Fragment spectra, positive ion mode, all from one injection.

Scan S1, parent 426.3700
Vs [> 60 %]: 426.374 [C29H48NO+ precursor]. S [25–60 %]: 90.977,101.071,159.117 [C12H15+],367.336 [C27H43+],384.362 [C27H46N+]. M [5–25 %]: 59.061,60.045 [C2H6NO+],64.978,81.070 [C6H9+],83.086 [C6H11+],95.086 [C7H11+],109.101 [C8H13+],121.101 [C9H13+],161.133 [C12H17+],176.145 [C12H18N+],385.367. W [≤ 5 %]: 71.066,78.899,92.101,131.086 [C10H11+],153.141,173.133 [C13H17+],213.163 [C16H21+],218.154 [C14H20NO+],368.339.
Call: Tentative composition C29H48NO+. This scan alone may not settle the call. Confidence 0.63. Retention 7.3 min.

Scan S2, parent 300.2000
Vs [> 60 %]: 89.060 [C4H9O2+ from *CCOCCO]. S [25–60 %]: 87.977,104.008,133.086,283.175 [C12H27O7+]. M [5–25 %]: 90.977,147.014,162.998,177.112,190.021,233.027,284.178. W [≤ 5 %]: 105.004,134.090.
Call: [M+NH4]+ of C12H26O7, probably Hexaethylene glycol, OCCOCCOCCOCCOCCOCCO. Class: Organooxygen compounds. Confidence 0.70. Retention 7.4 min.
Structure candidates for C12H26O7 [M+NH4]+, most likely first: Hexaethylene glycol, OCCOCCOCCOCCOCCOCCO, p=0.70 | not listed, p=0.30

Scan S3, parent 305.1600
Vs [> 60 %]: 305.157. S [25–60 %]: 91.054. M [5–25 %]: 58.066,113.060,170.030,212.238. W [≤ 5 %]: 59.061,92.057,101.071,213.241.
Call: By mass alone: 101.071 C4H9N2O+, 91.054 C7H7+, 59.061 C2H7N2+, 58.066 C3H8N+. Commonly read as 91.054 (benzyl or tropylium), though other structures fit. No confident formula. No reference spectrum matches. Retention 7.4 min.

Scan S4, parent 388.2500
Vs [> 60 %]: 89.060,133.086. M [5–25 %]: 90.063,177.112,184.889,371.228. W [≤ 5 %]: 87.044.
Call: By mass alone: 89.060 C4H9O2+. Commonly read as 89.060 (polyethylene glycol unit), though other structures fit. Ranked ion formulas (unconfirmed): C20H38NO4S+, score 0.44. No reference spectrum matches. Retention 7.5 min.

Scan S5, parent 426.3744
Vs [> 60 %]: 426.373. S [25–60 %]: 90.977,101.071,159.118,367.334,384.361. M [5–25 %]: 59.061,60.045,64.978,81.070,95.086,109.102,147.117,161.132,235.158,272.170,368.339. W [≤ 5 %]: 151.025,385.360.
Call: Tentative composition C29H48NO+. This scan alone may not settle the call. Retention 7.5 min.

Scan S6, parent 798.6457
Vs [> 60 %]: 262.253 [C18H32N+]. S [25–60 %]: 59.050 [C3H7O+]. M [5–25 %]: 250.253 [C17H32N+],263.256,600.574 [C40H74NO2+],601.582. W [≤ 5 %]: 87.044 [C4H7O2+],94.065 [C6H8N+],115.076 [C6H11O2+],121.101 [C9H13+],245.226 [C18H29+],280.262 [C18H34NO+].
Call: A weak lead: HexCer 40:2;O3, C46H87NO9, [M+H]+. Confidence 0.60. Retention 7.6 min.

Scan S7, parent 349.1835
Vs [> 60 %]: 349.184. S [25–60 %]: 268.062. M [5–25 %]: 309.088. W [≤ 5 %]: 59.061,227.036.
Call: Ion formula C14H30NaO8+; adduct and structure open. Another ion of the same compound would help confirm this. Retention 7.7 min.

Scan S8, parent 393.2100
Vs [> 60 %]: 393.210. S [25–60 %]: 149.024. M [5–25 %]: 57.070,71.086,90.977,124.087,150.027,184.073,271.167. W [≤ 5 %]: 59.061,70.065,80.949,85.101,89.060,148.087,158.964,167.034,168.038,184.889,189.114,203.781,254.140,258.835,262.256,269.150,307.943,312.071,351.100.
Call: By mass alone: 89.060 C4H9O2+, 85.101 C6H13+, 71.086 C5H11+, 57.070 C4H9+. No confident formula. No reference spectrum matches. Retention 7.7 min.

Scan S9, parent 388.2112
Vs [> 60 %]: 89.060,133.086. M [5–25 %]: 74.097,87.044 [C4H7O2+],163.075 [C10H11O2+],177.112,371.228. W [≤ 5 %]: 372.232.
Call: Tentative composition C22H30NO5+. Confidence 0.64. Retention 8.0 min.

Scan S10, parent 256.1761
Vs [> 60 %]: 89.060 [C4H9O2+ from *CCOCCO],133.086,239.149 [C10H23O6+]. M [5–25 %]: 84.960,87.044 [C4H7O2+],140.068,149.060,151.097 [C6H15O4+ from *OCCOCCOCCO],177.112 [C8H17O4+ from *CCOCCOCCOCCO],213.923,232.927,240.153. W [≤ 5 %]: 134.089,195.122 [C8H19O5+ from *OCCOCCOCCOCCO],204.934.
Call: [M+NH4]+ of C10H22O6, probably pentaethylene glycol, OCCOCCOCCOCCOCCO. Class: Organooxygen compounds. Confidence 0.88. Retention 8.1 min.
Structure candidates for C10H22O6 [M+NH4]+, most likely first: pentaethylene glycol, OCCOCCOCCOCCOCCO, p=0.88 | not listed, p=0.12

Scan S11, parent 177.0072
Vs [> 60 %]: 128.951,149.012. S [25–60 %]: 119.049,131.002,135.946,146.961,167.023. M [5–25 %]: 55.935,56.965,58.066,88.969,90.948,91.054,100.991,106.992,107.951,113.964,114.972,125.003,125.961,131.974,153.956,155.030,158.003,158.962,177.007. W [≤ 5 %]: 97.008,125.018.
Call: Reads as metal adduct ion. Confidence 0.64. Retention 8.3 min.

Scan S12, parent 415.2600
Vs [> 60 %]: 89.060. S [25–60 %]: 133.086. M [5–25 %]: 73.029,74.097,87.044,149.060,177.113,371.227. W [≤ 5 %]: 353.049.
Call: By mass alone: 89.060 C4H9O2+, 87.044 C4H7O2+, 74.097 C4H12N+, 73.029 C3H5O2+. Commonly read as 89.060 (polyethylene glycol unit), though other structures fit. No confident formula. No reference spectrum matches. Retention 8.3 min.

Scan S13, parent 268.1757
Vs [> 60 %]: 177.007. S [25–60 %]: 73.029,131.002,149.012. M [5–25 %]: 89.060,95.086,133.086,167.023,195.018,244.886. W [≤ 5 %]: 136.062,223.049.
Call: Ion formula C11H26NO6+; adduct and structure open. This scan alone may not settle the call. Some main peaks are unassigned, so the spectrum may be mixed. Retention 9.0 min.

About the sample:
Source: Homo sapiens
Mass spectrometer: Q Exactive
Time: day 4
Extract: ethanol-water (9:1)
Material: feces
Method: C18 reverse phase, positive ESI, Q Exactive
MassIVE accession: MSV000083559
